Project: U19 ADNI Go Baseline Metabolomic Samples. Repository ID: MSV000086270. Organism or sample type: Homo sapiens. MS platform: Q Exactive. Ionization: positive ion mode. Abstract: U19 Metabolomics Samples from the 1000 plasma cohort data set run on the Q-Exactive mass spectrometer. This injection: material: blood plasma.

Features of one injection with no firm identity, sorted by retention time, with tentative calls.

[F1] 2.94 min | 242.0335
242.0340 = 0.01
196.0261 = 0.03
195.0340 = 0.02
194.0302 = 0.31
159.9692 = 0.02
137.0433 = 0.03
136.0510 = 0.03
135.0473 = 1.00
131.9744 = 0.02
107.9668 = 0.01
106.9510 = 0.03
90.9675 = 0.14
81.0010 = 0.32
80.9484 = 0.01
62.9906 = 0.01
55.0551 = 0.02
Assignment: Likely methyl N-(4-methylsulfonylbutyl)carbamodithioate, CSC(=S)NCCCCS(C)(=O)=O (C7H15NO2S3, [M+H]+). (p = 0.71).
Peaks: 81.0010 CH5O2S+ (C6H11NS2 lost); 90.9675 C2H3S2+ (C5H13NO2S lost); 135.0473 C5H11O2S+ (*CCCCS(C)(=O)=O); 194.0302 C6H12NO2S2+ (CH4S lost); 242.0340 precursor
Possible structures for C7H15NO2S3 [M+H]+ (probability): methyl N-(4-methylsulfonylbutyl)carbamodithioate, CSC(=S)NCCCCS(C)(=O)=O, p=71%; other, p=29%

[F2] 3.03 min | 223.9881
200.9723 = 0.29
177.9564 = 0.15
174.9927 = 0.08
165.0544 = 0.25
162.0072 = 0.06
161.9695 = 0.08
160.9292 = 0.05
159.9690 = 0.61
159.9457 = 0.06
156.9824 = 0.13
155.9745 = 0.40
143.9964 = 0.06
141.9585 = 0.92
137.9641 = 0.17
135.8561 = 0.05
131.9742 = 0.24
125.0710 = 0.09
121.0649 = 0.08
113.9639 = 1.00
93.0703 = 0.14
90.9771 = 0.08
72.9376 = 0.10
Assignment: Reads as inorganic or metal-containing ion. (p = 0.80)

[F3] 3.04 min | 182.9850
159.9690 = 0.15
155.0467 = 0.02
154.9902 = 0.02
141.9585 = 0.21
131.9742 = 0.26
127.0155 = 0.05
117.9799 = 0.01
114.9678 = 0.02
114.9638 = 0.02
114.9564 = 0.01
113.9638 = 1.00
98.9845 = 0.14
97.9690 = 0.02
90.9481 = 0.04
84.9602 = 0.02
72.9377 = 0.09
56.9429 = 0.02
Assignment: Reads as inorganic or metal-containing ion. (p = 0.80)

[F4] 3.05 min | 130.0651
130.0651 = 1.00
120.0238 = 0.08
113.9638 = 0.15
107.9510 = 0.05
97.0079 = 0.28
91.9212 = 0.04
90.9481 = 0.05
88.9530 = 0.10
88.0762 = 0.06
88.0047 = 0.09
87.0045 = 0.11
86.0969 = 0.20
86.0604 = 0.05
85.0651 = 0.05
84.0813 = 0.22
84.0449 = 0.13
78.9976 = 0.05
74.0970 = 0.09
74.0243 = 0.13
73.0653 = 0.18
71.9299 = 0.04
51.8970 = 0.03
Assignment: The ion is C9H8N+. May be an in-source fragment. Some main peaks are unassigned, so the spectrum may be mixed.

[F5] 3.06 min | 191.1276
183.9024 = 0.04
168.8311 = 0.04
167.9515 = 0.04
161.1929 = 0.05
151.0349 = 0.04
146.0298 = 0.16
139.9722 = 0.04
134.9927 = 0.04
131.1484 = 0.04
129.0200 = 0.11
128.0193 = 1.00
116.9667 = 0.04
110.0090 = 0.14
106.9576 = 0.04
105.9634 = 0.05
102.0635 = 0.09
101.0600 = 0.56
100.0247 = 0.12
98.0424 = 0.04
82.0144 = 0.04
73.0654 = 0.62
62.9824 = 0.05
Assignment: Ion C9H19O4+, likely [M+H]+ of C9H18O4; structure open. Some main peaks are unassigned, so the spectrum may be mixed.

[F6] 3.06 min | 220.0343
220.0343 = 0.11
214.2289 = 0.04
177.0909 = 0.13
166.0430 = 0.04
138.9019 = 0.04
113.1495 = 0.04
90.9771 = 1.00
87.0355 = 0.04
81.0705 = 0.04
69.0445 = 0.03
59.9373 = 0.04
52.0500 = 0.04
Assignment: Reads as inorganic or metal-containing ion. This scan alone may not settle the call. (p = 0.78)

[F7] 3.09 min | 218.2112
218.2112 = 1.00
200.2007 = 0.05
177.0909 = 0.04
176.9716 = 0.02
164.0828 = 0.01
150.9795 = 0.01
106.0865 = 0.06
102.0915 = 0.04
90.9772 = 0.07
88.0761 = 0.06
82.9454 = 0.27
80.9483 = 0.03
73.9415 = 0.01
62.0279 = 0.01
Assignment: The ion is C12H28NO2+.

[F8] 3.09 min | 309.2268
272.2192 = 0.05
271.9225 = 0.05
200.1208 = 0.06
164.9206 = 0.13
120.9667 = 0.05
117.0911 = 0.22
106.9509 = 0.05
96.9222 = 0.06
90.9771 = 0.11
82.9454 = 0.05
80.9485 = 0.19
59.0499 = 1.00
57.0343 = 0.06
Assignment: Tentatively PPG (5), CC(O)COC(C)COC(C)COC(C)COC(C)CO (C15H32O6, [M+H]+). (p = 0.65).
Peaks: 57.0343 C3H5O+; 59.0499 C3H7O+; 117.0911 C6H13O2+ (C9H20O4 lost)
Possible structures for C15H32O6 [M+H]+ (probability): PPG (5), CC(O)COC(C)COC(C)COC(C)COC(C)CO, p=65%; CC(O)COCC(C)OC(C)COCC(C)OC(C)CO, p=5%; other, p=30%

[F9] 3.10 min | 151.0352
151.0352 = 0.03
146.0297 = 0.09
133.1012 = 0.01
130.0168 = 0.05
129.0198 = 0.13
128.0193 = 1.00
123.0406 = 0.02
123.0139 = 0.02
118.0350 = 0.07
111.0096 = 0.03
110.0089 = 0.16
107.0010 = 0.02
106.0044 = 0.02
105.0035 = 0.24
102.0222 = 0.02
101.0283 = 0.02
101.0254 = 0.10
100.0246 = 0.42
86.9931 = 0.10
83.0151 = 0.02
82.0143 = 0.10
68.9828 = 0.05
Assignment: Reads as magnesium adduct ion (MgC5H7N2O2+). (p = 0.79)

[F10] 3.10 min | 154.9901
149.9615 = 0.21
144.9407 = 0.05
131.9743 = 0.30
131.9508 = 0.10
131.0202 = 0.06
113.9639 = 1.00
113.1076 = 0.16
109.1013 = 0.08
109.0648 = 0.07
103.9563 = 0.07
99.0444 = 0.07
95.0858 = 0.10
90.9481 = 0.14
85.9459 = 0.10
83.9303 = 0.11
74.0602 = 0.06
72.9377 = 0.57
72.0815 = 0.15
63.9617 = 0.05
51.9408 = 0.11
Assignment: Reads as inorganic or metal-containing ion. (p = 0.80)

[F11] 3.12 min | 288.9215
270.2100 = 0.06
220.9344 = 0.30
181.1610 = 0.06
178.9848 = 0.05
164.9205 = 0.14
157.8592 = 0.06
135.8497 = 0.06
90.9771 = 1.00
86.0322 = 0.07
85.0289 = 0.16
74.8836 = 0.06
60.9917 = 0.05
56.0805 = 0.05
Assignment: Reads as inorganic or metal-containing ion. This scan alone may not settle the call. (p = 0.78)

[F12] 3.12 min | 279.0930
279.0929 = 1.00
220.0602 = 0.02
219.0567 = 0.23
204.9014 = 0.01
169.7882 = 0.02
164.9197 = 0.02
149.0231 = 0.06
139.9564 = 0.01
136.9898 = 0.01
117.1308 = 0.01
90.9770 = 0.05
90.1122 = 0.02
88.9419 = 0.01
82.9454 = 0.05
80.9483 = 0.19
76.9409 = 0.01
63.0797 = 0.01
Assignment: The ion is C18H16OP+. This scan alone may not settle the call.

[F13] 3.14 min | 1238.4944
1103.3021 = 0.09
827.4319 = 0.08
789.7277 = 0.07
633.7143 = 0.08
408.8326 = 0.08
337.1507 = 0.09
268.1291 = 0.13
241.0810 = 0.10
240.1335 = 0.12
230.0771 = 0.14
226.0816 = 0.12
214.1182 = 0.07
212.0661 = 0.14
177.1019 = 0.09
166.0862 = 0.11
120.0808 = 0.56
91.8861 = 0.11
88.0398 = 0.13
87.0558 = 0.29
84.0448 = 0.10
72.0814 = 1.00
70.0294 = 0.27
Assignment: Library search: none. No formula scored well. Small ions: 120.0808 C8H10N+, 88.0398 C3H6NO2+, 87.0558 C3H7N2O+, 84.0448 C4H6NO+.

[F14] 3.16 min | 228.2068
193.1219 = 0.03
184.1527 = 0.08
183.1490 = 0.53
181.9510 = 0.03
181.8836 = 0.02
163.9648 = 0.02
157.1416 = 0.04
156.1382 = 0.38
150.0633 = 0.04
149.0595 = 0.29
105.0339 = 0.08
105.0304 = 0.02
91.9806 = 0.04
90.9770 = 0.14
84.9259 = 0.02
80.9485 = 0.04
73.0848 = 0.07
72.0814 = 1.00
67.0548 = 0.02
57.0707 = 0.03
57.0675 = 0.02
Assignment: Ion formula probably C12H26N3O+. This spectrum alone may not be enough to confirm it. (p = 0.77).
Peaks: 72.0814 C4H10N+ (C8H16N2O lost); 105.0339 C7H5O+ (C5H21N3 lost); 156.1382 C9H18NO+ (C3H8N2 lost); 183.1490 C10H19N2O+ (C2H7N lost)

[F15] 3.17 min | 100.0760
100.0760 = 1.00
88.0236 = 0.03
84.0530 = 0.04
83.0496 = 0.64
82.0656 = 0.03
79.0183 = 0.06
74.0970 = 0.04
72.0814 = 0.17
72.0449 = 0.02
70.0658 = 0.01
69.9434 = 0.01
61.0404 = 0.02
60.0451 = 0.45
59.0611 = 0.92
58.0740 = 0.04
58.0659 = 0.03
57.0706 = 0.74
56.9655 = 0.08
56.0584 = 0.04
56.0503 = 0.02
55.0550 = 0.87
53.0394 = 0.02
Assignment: Ion C5H10NO+, likely [M+H]+ of C5H9NO; structure open. (p = 0.80).
Peaks: 55.0550 C4H7+ (CH3NO lost); 57.0706 C4H9+ (HNCO lost); 60.0451 C2H6NO+ (C3H4 lost); 72.0814 C4H10N+ (CO lost); 83.0496 C5H7O+ (NH3 lost); 100.0760 precursor
Possible structures for C5H9NO [M+H]+ (probability): 2-methylbut-2-enamide, CC=C(C)C(N)=O, p=18%; other, p=82%
